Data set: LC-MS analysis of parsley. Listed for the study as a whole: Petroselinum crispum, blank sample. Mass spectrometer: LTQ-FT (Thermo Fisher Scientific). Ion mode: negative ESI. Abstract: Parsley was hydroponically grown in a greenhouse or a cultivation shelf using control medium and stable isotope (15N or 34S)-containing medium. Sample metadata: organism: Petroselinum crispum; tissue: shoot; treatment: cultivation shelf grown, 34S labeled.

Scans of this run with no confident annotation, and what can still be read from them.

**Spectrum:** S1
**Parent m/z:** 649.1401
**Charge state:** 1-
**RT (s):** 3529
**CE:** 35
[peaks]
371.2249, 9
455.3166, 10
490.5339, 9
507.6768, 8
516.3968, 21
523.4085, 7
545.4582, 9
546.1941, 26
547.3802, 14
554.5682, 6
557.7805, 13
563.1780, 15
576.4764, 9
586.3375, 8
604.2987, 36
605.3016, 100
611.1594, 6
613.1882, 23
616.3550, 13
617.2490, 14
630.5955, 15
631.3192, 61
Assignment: Tentative composition C29H29O17-. Some main peaks are unassigned, so the spectrum may be mixed.

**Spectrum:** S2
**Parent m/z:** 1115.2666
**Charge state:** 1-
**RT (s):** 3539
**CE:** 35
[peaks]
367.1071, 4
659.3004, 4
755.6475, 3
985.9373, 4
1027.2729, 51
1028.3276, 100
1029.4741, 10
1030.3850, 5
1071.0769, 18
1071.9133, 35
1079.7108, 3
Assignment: Tentative composition C54H51O26-. Some main peaks are unassigned, so the spectrum may be mixed.

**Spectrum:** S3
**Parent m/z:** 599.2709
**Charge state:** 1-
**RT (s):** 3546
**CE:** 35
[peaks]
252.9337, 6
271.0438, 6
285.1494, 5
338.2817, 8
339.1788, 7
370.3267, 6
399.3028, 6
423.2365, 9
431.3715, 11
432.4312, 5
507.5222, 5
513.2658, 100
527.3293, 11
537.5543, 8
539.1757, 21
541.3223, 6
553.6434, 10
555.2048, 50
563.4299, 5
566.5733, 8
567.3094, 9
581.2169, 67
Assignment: Tentative composition C29H43O13-.

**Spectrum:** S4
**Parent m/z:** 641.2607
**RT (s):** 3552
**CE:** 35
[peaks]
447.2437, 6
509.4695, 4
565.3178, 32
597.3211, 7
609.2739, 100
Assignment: Ranked ion formulas (unconfirmed): C33H42FN4O4S2-, score 0.10. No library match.

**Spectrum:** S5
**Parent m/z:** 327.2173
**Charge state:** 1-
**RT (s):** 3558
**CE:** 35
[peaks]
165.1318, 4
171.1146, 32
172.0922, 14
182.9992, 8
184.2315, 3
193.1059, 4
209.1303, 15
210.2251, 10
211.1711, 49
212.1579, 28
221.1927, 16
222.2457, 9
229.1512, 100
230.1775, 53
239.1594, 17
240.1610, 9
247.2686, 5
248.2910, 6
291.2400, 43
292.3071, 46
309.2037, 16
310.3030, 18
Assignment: Tentative composition C18H31O5-. Some main peaks are unassigned, so the spectrum may be mixed.

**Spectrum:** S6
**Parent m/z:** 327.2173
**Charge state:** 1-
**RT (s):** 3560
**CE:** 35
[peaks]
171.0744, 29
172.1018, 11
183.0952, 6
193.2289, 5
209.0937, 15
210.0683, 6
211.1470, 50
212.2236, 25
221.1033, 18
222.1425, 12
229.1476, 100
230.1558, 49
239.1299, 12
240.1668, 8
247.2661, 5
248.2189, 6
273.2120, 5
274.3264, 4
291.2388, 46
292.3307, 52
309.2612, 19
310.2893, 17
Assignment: Tentative composition C18H31O5-. Some main peaks are unassigned, so the spectrum may be mixed.

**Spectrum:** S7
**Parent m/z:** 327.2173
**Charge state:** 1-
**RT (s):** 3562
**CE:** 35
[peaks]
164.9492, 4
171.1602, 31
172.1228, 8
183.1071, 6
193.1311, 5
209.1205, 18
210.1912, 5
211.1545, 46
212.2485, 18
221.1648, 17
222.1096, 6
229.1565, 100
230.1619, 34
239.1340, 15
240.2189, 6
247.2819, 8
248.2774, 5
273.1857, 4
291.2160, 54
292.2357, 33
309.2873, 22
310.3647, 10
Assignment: Tentative composition C18H31O5-. A better scan would help confirm this. Some main peaks are unassigned, so the spectrum may be mixed.

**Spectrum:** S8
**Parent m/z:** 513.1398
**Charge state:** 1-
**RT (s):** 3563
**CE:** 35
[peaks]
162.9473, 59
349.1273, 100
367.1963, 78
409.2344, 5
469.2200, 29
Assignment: Ranked ion formulas (unconfirmed): C18H31N2O11P2-, score 0.16. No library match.

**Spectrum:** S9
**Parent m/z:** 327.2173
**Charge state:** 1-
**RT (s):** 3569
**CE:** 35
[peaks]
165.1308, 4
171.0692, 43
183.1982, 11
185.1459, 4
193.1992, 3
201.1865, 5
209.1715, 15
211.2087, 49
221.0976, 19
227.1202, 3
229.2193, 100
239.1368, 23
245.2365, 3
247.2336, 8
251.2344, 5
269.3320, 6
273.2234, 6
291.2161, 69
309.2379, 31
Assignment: Tentative composition C18H31O5-. A better scan would help confirm this.

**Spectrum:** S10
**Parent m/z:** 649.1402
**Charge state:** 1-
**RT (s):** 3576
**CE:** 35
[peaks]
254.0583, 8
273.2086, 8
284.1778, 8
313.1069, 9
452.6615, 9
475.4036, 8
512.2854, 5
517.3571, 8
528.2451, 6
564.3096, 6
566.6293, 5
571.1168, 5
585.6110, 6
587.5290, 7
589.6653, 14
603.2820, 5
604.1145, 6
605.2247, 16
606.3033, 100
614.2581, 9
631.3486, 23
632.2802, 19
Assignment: Tentative composition C29H29O17-. Some main peaks are unassigned, so the spectrum may be mixed.

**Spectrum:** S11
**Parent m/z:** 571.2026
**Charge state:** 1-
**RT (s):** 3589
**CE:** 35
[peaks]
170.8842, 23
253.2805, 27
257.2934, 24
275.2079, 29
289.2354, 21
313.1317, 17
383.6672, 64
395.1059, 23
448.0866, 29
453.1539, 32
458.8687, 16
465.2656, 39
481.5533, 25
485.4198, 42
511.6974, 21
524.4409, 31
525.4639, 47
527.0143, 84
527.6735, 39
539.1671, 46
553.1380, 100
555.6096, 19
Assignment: Tentative composition C26H35O14-. Some main peaks are unassigned, so the spectrum may be mixed.

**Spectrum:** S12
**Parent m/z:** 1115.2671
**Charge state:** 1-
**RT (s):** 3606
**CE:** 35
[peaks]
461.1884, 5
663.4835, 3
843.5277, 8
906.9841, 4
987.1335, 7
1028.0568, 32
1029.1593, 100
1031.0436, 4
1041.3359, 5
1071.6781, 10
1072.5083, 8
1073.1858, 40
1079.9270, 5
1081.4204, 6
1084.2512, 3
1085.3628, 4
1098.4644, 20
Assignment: Tentative composition C54H51O26-. Some main peaks are unassigned, so the spectrum may be mixed.

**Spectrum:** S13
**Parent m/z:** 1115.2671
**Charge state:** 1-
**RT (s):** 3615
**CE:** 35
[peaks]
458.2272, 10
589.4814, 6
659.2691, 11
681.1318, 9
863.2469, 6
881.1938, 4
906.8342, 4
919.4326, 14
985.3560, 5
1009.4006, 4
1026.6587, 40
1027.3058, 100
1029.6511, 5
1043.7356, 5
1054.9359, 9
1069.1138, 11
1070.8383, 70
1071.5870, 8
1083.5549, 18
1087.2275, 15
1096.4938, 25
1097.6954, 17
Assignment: Tentative composition C54H51O26-. Some main peaks are unassigned, so the spectrum may be mixed.

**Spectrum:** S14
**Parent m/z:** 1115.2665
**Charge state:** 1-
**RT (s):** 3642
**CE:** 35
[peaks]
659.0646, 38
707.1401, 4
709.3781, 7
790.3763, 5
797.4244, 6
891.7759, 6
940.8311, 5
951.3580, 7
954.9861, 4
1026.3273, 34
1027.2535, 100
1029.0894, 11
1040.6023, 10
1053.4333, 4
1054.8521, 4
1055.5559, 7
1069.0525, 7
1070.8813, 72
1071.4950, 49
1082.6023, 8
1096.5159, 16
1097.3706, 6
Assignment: Tentative composition C54H51O26-. Some main peaks are unassigned, so the spectrum may be mixed.

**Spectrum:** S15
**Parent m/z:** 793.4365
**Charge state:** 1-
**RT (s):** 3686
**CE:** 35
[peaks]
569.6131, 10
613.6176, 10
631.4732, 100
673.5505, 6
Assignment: Tentative composition C42H65O14-. This ion alone may not settle the call. Some main peaks are unassigned, so the spectrum may be mixed.

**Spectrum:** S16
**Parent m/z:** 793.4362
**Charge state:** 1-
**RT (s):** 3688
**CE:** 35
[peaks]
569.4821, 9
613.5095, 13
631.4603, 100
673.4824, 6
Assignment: Tentative composition C42H65O14-. This ion alone may not settle the call.
Peak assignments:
m/z 631.4603 C38H63O7-

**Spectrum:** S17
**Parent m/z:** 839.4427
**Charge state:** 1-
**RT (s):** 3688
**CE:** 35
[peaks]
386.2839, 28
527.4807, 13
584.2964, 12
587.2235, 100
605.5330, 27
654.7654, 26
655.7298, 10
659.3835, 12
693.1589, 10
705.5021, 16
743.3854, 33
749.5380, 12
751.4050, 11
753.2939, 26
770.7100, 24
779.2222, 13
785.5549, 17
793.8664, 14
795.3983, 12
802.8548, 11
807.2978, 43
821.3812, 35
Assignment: Tentative composition C43H67O16-. Some main peaks are unassigned, so the spectrum may be mixed.

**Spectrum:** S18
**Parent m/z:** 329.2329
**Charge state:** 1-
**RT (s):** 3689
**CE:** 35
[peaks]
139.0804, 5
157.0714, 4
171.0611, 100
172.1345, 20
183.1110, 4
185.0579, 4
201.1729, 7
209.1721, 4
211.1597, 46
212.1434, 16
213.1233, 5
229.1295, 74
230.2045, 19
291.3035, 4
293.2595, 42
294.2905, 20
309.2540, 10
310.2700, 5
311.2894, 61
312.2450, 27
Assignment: Tentative composition C18H33O5-. Some main peaks are unassigned, so the spectrum may be mixed.

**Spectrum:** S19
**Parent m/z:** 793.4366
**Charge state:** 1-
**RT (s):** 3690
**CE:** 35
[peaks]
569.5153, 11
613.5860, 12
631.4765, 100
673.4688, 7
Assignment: Tentative composition C42H65O14-. This ion alone may not settle the call. Some main peaks are unassigned, so the spectrum may be mixed.

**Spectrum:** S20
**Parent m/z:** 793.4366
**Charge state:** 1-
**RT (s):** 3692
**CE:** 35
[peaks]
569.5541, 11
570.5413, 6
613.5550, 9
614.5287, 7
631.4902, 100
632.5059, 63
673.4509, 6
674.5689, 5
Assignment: Tentative composition C42H65O14-. This ion alone may not settle the call. Some main peaks are unassigned, so the spectrum may be mixed.

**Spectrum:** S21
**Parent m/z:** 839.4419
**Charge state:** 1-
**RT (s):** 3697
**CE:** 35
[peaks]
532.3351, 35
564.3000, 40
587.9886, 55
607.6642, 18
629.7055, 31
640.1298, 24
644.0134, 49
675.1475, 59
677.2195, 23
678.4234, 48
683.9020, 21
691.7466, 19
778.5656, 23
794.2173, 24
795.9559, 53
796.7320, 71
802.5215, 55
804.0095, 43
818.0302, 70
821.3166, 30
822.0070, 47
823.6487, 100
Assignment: Tentative composition C43H67O16-. Some main peaks are unassigned, so the spectrum may be mixed.

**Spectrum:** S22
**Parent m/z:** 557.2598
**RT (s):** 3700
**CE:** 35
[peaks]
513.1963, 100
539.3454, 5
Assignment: Ranked ion formulas (unconfirmed): C27H41O12-, score 0.85. If right, neutral C27H42O12, [M-H]-. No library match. The spectrum may be mixed.
